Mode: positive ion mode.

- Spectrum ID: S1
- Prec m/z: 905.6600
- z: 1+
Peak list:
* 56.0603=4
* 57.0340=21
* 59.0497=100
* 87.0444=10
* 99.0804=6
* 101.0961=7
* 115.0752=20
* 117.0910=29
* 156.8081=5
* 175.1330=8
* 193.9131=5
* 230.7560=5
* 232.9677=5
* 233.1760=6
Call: By mass alone: 87.0444 C4H7O2+, 59.0497 C3H7O+, 57.0340 C3H5O+. No confident formula. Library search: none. RT 6.5 min.

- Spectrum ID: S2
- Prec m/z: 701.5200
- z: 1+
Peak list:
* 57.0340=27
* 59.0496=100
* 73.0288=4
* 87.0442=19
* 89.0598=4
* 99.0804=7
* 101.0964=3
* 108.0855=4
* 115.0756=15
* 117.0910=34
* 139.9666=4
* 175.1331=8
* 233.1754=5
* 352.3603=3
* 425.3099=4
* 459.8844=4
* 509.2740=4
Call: By mass alone: 87.0442 C4H7O2+, 59.0496 C3H7O+, 57.0340 C3H5O+. Tentative formulas, best first: C39H73O10+, score 0.31. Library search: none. RT 6.7 min.

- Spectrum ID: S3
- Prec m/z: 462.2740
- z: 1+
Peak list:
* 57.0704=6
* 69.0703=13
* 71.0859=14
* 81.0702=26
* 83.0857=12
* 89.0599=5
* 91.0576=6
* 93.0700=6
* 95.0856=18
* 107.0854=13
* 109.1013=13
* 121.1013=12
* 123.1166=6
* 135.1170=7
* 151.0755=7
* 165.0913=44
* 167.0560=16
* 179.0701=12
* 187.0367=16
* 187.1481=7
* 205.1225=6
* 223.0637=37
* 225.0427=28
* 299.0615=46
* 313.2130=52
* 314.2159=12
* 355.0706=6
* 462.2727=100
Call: By mass alone: 135.1170 C10H15+, 123.1166 C9H15+, 121.1013 C9H13+, 109.1013 C8H13+, 107.0854 C8H11+, 95.0856 C7H11+, 93.0700 C7H9+, 89.0599 C4H9O2+, 83.0857 C6H11+, 81.0702 C6H9+, 71.0859 C5H11+, 69.0703 C5H9+, 57.0704 C4H9+. No confident formula. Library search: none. RT 5.6 min.

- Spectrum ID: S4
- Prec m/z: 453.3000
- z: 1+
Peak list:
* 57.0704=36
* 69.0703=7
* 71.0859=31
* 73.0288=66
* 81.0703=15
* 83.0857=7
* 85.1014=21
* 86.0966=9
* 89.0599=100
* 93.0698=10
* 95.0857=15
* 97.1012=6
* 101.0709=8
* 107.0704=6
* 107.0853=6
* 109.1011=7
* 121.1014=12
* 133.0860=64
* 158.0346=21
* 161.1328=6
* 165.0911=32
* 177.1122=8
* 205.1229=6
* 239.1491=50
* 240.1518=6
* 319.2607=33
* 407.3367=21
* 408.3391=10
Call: By mass alone: 161.1328 C12H17+, 121.1014 C9H13+, 109.1011 C8H13+, 107.0853 C8H11+, 107.0704 C4H11O3+, 101.0709 C4H9N2O+, 97.1012 C7H13+, 95.0857 C7H11+, 93.0698 C7H9+, 89.0599 C4H9O2+, 86.0966 C5H12N+, 85.1014 C6H13+, 83.0857 C6H11+, 81.0703 C6H9+, 73.0288 C3H5O2+, 71.0859 C5H11+, 69.0703 C5H9+, 57.0704 C4H9+. No confident formula. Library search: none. RT 5.6 min.

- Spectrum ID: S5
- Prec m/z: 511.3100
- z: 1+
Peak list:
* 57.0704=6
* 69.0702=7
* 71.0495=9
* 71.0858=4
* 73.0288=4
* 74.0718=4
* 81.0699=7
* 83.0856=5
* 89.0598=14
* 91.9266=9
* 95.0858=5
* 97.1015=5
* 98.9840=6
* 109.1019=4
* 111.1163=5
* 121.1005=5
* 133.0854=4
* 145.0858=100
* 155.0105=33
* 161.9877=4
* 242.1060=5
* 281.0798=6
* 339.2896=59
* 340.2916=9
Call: By mass alone: 89.0598 C4H9O2+, 83.0856 C6H11+, 81.0699 C6H9+, 69.0702 C5H9+, 57.0704 C4H9+. No confident formula. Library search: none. RT 6.1 min.

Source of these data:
Organism: Mus musculus
MS platform: Q Exactive
Preparation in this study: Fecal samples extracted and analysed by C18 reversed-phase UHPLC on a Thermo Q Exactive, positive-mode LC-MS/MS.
Treatment: sleep disruption
Material: feces
Method: C18 RP UHPLC, Q Exactive, positive mode
Medium: regular chow diet
Latitude and longitude as deposited: 42.06 N, 87.67 W
Time: day 2 of sleep disruption
Strain: C57BL/6N
Study: ONR MouseStudy
